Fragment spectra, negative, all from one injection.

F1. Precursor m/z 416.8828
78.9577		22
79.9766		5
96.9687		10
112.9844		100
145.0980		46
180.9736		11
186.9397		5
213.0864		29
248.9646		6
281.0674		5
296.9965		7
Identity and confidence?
Likely inorganic or metal-containing ion. Estimated probability 0.80. Retention 26 s. Energy setting: 40.

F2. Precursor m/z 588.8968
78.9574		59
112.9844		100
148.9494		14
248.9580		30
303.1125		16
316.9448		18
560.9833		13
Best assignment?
Likely inorganic or metal-containing ion. Estimated probability 0.80. Retention 26 s. Energy setting: 40.

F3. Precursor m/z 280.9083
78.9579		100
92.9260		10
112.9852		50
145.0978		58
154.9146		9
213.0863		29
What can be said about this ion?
Likely inorganic or metal-containing ion. Estimated probability 0.80. Retention 26 s. Energy setting: 40.

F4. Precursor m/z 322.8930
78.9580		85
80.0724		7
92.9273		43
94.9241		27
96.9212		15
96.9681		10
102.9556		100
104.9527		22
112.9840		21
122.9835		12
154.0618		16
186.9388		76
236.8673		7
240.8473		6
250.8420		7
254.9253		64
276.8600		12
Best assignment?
Likely inorganic or metal-containing ion. Estimated probability 0.80. The spectrum may be mixed. Retention 27 s. Energy setting: 40.

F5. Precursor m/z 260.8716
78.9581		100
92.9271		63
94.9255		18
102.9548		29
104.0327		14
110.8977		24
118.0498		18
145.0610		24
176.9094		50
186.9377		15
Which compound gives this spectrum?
Likely inorganic or metal-containing ion. Estimated probability 0.80. Retention 28 s. Energy setting: 40.

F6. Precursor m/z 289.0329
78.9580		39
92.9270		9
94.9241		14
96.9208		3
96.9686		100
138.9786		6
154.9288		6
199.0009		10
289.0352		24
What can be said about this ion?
Tentative formulas, best first: C7H14O10P-, score 0.48; C8H10N4O6P-, score 0.10. Retention 30 s. Energy setting: 40.

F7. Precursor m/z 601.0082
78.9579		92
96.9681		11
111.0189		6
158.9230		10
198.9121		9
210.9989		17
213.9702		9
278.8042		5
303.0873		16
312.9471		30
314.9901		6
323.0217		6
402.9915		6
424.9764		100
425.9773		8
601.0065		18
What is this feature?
[M+Na-2H]- of C15H22N2O18P2; probably Uridine 5'-diphosphoglucuronic acid, O=C(O)C1OC(OP(=O)(O)OP(=O)(O)OCC2OC(n3ccc(=O)[nH]c3=O)C(O)C2O)C(O)C(O)C1O or a near isomer. Class: Pyrimidine nucleotides. Another ion of the same compound would help confirm this. Estimated probability 0.84. Retention 46 s. Energy setting: 40.
Annotated peaks: 601.0065 C15H20N2NaO18P2- precursor; 111.0189 C4H3N2O2-; 96.9681 H2O4P-; 78.9579 O3P-

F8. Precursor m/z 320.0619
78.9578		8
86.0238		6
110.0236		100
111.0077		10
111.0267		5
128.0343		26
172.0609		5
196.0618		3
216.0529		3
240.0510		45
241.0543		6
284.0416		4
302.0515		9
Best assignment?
Not annotated. Retention 63 s. Energy setting: 40.

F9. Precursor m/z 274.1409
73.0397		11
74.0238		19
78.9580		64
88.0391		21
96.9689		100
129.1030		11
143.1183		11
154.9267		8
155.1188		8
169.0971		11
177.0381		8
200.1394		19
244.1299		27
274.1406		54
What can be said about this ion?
Mass differences fit CH2O to 244.1299, C2H2O3 to 200.1394. Retention 82 s. Energy setting: 40.

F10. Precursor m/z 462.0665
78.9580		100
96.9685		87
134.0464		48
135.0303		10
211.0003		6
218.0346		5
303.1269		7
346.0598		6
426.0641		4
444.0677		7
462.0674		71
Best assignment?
Unknown. Retention 83 s. Energy setting: 40.

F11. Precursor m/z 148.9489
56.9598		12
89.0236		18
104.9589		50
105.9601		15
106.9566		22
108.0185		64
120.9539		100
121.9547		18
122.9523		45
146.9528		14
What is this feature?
Likely inorganic or metal-containing ion. Estimated probability 0.80. Retention 137 s. Energy setting: 40.

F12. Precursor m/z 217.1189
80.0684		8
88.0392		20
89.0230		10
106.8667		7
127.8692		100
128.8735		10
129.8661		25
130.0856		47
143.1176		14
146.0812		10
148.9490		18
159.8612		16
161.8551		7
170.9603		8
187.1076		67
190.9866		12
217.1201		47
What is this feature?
Ion formula probably C9H17N2O4-. The spectrum may be mixed. Retention 140 s. Energy setting: 40.

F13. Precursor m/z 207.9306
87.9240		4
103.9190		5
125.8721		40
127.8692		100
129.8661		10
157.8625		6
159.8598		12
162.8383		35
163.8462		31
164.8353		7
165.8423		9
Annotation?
Likely inorganic or metal-containing ion. Estimated probability 0.80. The spectrum may be mixed. Retention 147 s. Energy setting: 40.

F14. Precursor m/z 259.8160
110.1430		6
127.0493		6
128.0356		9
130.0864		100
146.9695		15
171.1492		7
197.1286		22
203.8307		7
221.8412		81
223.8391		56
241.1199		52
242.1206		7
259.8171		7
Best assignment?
Mass differences fit HCl to 223.8391. The spectrum may be mixed. Retention 174 s. Energy setting: 40.

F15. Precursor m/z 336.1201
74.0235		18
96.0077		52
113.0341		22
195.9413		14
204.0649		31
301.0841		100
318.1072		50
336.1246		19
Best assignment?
Ion formula C15H18N3O6-; adduct and structure open. Class: Polypeptides. Estimated probability 0.99. Retention 191 s. Energy setting: 40.
Annotated peaks: 318.1072 C15H16N3O5-; 204.0649 C11H10NO3-; 113.0341 C4H5N2O2-; 96.0077 C4H2NO2-; 74.0235 C2H4NO2-

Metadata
Organism: Homo sapiens
MS platform: Thermo Q Exactive HF-X Orbitrap
Sample: genotype: ESRP1 knockdown (shRNA); strain: SNU-668 Erastin-resistant; method: negative ion mode; material: gastric cancer cells; sample source: siESRP1_1; treatment: Knockout
Study: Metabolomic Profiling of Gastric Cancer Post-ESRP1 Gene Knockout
